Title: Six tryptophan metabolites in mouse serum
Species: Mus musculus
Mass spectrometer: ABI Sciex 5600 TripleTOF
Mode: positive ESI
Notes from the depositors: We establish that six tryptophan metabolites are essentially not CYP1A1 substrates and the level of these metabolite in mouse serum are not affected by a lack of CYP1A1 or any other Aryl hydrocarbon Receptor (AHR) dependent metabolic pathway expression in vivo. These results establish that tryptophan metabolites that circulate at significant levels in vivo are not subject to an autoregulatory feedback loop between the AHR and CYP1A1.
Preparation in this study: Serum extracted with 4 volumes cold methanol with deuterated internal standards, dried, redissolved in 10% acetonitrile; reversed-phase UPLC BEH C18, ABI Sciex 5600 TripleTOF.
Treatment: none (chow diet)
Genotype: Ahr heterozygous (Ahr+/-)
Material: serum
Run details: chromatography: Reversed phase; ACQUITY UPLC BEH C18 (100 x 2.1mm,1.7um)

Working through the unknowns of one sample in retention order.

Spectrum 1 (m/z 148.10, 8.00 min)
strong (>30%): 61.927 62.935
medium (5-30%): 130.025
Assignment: Reads as inorganic or metal-containing ion. A better scan would help confirm this. Confidence 0.78.

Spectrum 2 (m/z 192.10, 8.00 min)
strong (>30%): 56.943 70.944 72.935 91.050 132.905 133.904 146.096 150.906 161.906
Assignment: Reads as inorganic or metal-containing ion. A better scan would help confirm this. Confidence 0.78.

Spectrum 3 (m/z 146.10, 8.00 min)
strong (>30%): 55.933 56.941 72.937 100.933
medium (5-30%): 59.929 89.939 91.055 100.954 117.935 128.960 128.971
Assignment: Reads as inorganic or metal-containing ion. Confidence 0.80.

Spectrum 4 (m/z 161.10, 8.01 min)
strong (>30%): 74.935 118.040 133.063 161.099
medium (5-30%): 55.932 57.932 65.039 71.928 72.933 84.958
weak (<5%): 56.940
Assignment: Reads as inorganic or metal-containing ion. A better scan would help confirm this. Confidence 0.78.

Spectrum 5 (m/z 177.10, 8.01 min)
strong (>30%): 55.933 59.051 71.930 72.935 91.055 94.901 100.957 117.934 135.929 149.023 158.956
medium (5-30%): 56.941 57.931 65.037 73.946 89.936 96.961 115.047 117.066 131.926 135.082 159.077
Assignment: Reads as inorganic or metal-containing ion. A better scan would help confirm this. Confidence 0.78.

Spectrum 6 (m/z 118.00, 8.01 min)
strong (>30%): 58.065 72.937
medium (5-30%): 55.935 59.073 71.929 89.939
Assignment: Reads as inorganic or metal-containing ion. Confidence 0.80.

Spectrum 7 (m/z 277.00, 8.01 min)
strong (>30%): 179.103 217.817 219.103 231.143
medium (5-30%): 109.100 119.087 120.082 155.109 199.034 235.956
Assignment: Reads as inorganic or metal-containing ion. A better scan would help confirm this. Confidence 0.78.

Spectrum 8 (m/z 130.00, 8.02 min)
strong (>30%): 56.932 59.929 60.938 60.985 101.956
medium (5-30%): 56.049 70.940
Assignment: Reads as inorganic or metal-containing ion. A better scan would help confirm this. Confidence 0.78.

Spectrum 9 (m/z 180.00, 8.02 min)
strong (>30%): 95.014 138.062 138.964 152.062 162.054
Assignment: Reads as inorganic or metal-containing ion. A better scan would help confirm this. Confidence 0.78.

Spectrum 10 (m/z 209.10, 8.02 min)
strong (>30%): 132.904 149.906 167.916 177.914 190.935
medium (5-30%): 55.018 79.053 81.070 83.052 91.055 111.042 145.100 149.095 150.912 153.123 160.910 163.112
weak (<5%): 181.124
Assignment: Reads as inorganic or metal-containing ion. Confidence 0.80.

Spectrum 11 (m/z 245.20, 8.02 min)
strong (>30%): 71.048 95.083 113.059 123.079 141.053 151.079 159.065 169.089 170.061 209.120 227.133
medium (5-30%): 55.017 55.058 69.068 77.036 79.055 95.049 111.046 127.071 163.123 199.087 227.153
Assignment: Reads as inorganic or metal-containing ion. A better scan would help confirm this. Confidence 0.78.

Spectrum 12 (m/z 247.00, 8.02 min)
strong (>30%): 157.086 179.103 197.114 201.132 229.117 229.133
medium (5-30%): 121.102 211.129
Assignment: Reads as inorganic or metal-containing ion. A better scan would help confirm this. Confidence 0.78.

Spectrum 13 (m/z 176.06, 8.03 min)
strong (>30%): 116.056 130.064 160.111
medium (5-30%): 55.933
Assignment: Reads as inorganic or metal-containing ion. A better scan would help confirm this. Confidence 0.78.

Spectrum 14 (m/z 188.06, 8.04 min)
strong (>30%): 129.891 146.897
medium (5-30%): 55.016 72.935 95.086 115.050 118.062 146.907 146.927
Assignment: Reads as inorganic or metal-containing ion. A better scan would help confirm this. Confidence 0.78.

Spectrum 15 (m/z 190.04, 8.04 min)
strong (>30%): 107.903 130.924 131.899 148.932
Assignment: Reads as inorganic or metal-containing ion. A better scan would help confirm this. Confidence 0.78.

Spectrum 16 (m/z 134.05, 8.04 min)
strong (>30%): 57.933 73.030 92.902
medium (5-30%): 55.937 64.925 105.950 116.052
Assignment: Reads as inorganic or metal-containing ion. A better scan would help confirm this. Confidence 0.78.
